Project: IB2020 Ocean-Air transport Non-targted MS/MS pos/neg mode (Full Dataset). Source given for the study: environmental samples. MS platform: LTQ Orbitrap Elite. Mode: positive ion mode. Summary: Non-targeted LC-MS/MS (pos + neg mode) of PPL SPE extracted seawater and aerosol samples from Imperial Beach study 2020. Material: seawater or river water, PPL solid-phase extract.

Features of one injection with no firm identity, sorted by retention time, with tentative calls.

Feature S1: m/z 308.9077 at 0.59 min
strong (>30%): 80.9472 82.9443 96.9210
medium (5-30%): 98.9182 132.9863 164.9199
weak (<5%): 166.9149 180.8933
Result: Reads as inorganic or metal-containing ion.

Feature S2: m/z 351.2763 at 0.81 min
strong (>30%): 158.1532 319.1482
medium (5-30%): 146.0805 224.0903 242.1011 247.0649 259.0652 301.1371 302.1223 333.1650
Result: Small ions: 158.1532 C9H20NO+, 146.0805 C6H12NO3+. No formula scored well. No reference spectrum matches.

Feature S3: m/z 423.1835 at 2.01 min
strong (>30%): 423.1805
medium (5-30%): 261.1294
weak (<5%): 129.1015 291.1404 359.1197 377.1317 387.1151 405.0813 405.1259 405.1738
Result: Mass differences fit C5H8O4 to 291.1404. Small ions: 129.1015 C6H13N2O+. No formula scored well. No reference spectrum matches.

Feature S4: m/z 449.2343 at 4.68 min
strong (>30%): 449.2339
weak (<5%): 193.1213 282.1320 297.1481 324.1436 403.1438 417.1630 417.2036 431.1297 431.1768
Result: Composition C19H38NaO10+; not identified further. Another ion of the same compound would help confirm this.

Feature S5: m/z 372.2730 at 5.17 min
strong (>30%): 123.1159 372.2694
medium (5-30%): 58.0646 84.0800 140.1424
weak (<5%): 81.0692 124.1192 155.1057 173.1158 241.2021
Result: Ranked ion formulas (unconfirmed): C20H38NO5+ (75% of fragment height). If C20H38NO5+: peaks explained: 173.1158 C9H17O3+, 155.1057 C9H15O2+, 140.1424 C9H18N+, 123.1159 C9H15+, 84.0800 C5H10N+, 81.0692 C6H9+, 58.0646 C3H8N+. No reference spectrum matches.

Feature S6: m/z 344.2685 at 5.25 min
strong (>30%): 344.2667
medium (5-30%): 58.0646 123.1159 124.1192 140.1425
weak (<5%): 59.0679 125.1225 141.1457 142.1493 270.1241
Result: Small ions: 140.1425 C9H18N+, 123.1159 C9H15+, 58.0646 C3H8N+. No formula scored well. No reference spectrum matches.

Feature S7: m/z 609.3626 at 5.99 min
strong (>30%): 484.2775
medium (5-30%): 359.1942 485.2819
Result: Tentative composition C34H49N4O6+. Class: Tetrapyrroles and derivatives.
Fragment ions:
- 484.2775 C27H38N3O5+ (loss of C7H11NO)
- 359.1942 C20H27N2O4+

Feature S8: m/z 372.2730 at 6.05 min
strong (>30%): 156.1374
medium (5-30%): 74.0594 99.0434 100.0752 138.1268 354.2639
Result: Ranked ion formulas (unconfirmed): C20H38NO5+ (59% of fragment height). Top candidate: [M+H]+ of C20H37NO5. If C20H38NO5+: peaks explained: 156.1374 C9H18NO+, 138.1268 C9H16N+, 100.0752 C5H10NO+, 99.0434 C5H7O2+, 74.0594 C3H8NO+. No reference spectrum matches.

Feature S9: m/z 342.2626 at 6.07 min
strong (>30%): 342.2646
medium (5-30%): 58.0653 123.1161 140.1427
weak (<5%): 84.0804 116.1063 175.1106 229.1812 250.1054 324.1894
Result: Small ions: 140.1427 C9H18N+, 123.1161 C9H15+, 116.1063 C6H14NO+, 84.0804 C5H10N+. No formula scored well. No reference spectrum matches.

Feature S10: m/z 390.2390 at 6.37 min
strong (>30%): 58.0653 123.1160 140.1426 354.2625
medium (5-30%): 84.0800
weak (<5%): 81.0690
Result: Mass differences fit HCl to 354.2625. Small ions: 140.1426 C9H18N+, 123.1160 C9H15+, 84.0800 C5H10N+. No formula scored well. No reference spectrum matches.

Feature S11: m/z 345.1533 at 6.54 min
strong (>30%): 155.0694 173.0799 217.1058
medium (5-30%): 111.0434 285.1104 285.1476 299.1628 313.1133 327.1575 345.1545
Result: Composition C16H25O8+; not identified further. A better scan would help confirm this.
Fragment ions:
- 345.1545 C16H25O8+ precursor
- 217.1058 C10H17O5+ (loss of C6H8O3)
- 173.0799 C8H13O4+ (loss of C8H12O4)
- 155.0694 C8H11O3+ (loss of C8H14O5)
- 111.0434 C6H7O2+

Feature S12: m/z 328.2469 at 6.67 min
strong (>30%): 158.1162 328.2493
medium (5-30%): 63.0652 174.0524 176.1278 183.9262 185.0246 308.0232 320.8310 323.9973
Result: Tentative composition C18H34NO4+.

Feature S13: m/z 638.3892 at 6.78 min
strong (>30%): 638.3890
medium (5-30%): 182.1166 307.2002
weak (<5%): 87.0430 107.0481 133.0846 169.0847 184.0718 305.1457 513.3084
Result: Tentative composition C35H52N5O6+. Another ion of the same compound would help confirm this.
Fragment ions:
- 638.3890 C35H52N5O6+ precursor
- 513.3084 C33H41N2O3+ (loss of C2H11N3O3)
- 307.2002 C17H27N2O3+
- 184.0718 C9H12O4+•
- 182.1166 C10H16NO2+
- 169.0847 C9H13O3+
- 107.0481 C7H7O+
- 87.0430 C4H7O2+

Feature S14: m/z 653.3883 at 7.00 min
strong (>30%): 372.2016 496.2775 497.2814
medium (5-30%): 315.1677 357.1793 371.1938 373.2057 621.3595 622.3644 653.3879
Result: Ion C36H53N4O7+, likely [M+H]+ of C36H52N4O7; structure open.
Fragment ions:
- 653.3879 C36H53N4O7+ precursor
- 621.3595 C35H49N4O6+ (loss of CH4O)
- 496.2775 C28H38N3O5+ (loss of C8H15NO2)
- 372.2016 C21H28N2O4+•
- 371.1938 C21H27N2O4+
- 357.1793 C20H25N2O4+
- 315.1677 C18H23N2O3+

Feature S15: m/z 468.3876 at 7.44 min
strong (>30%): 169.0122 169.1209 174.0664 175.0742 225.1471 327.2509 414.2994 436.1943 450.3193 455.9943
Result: Tentative composition C24H54NO7+. Another ion of the same compound would help confirm this.

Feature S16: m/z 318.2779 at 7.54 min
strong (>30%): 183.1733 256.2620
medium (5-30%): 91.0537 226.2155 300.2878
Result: Composition C21H36NO+; not identified further.

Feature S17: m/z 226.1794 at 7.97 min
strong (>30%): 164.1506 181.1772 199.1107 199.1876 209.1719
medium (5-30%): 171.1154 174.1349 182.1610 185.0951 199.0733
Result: Tentative composition C13H24NO2+.

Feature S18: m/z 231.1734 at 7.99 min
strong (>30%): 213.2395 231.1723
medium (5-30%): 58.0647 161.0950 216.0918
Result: Composition C16H23O+; not identified further. A better scan would help confirm this.

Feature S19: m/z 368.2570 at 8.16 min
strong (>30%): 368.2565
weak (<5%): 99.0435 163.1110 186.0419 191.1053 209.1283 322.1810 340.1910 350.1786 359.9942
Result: Small ions: 163.1110 C11H15O+, 99.0435 C5H7O2+. No formula scored well. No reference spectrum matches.

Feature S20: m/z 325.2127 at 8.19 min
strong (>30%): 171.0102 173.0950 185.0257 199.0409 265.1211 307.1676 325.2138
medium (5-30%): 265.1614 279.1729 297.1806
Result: Mass differences fit C2H4 to 297.1806. No formula scored well. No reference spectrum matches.

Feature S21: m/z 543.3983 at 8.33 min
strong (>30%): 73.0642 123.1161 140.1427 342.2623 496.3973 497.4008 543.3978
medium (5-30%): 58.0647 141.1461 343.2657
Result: Small ions: 140.1427 C9H18N+, 123.1161 C9H15+, 73.0642 C4H9O+, 58.0647 C3H8N+. Ranked ion formulas (unconfirmed): C29H55N2O7+ (75% of fragment height). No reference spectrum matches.

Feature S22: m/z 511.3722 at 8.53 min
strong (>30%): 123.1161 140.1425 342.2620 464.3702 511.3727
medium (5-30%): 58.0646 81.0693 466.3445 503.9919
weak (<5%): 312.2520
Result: Ion C28H51N2O6+, likely [M+H]+ of C28H50N2O6; structure open.
Fragment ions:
- 511.3727 C28H51N2O6+ precursor
- 342.2620 C19H36NO4+ (loss of C9H15NO2)
- 312.2520 C18H34NO3+ (loss of C10H17NO3)
- 140.1425 C9H18N+
- 123.1161 C9H15+
- 81.0693 C6H9+
- 58.0646 C3H8N+

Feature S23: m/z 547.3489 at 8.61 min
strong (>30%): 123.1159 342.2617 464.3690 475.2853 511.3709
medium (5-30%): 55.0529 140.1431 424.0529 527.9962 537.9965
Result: Mass differences fit HCl to 511.3709. Small ions: 123.1159 C9H15+. No formula scored well. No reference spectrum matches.

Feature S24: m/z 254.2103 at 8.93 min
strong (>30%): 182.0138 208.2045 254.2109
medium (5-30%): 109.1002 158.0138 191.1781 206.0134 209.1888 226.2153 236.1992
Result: Composition C15H28NO2+; not identified further.
Fragment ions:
- 254.2109 C15H28NO2+ precursor
- 236.1992 C15H26NO+ (loss of H2O)
- 226.2153 C14H28NO+ (loss of CO)
- 209.1888 C14H25O+ (loss of CH3NO)
- 208.2045 C14H26N+ (loss of CH2O2)
- 191.1781 C14H23+ (loss of CH5NO2)
- 109.1002 C8H13+ (loss of C7H15NO2)

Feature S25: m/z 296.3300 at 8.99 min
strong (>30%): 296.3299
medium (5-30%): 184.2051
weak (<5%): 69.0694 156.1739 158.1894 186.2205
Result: [M+H]+ of C20H41N; a weak lead is N,N-dimethyloctadec-9-en-1-amine, CCCCCCCCC=CCCCCCCCCN(C)C or something close to it.
Structure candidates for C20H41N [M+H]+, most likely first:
- N,N-dimethyloctadec-9-en-1-amine, CCCCCCCCC=CCCCCCCCCN(C)C (0.53)
- none of these (0.47)
Fragment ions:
- 296.3299 C20H42N+ precursor
- 186.2205 C12H28N+ (loss of C8H14)
- 184.2051 C12H26N+ (loss of C8H16)
- 158.1894 C10H24N+ (loss of C10H18)
- 156.1739 C10H22N+ (loss of C10H20)
- 69.0694 C5H9+

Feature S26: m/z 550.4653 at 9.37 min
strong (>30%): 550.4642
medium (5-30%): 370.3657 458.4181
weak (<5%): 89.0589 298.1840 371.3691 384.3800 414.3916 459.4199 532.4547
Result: Mass differences fit H2O to 532.4547. Ranked ion formulas (unconfirmed): C30H64NO7+ (48% of fragment height). Top candidate: [M+H]+ of C30H63NO7. If C30H64NO7+: assigned ions: 532.4547 C30H62NO6+, 458.4181 C27H56NO4+, 414.3916 C25H52NO3+, 370.3657 C23H48NO2+, 298.1840 C12H28NO7+. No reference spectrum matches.

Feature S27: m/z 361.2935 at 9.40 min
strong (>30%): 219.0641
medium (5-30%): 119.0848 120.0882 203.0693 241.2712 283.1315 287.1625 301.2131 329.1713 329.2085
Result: Tentative composition C20H41O5+. Another ion of the same compound would help confirm this.

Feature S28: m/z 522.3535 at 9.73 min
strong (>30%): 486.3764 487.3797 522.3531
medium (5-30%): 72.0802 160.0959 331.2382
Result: Tentative composition C27H53ClNO6+. A better scan would help confirm this.
Fragment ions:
- 522.3531 C27H53ClNO6+ precursor
- 486.3764 C27H52NO6+ (loss of HCl)
- 331.2382 C19H36ClO2+ (loss of C8H17NO4)
- 160.0959 C7H14NO3+
- 72.0802 C4H10N+

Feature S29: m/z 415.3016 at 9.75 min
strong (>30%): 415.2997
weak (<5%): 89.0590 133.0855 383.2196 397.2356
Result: Composition C21H44NaO6+; not identified further. Another ion of the same compound would help confirm this.

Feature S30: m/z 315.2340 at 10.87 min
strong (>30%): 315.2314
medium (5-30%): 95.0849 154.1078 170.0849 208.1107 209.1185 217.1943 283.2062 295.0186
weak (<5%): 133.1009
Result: Mass differences fit CH4O to 283.2062. Small ions: 95.0849 C7H11+. No formula scored well. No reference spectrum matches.
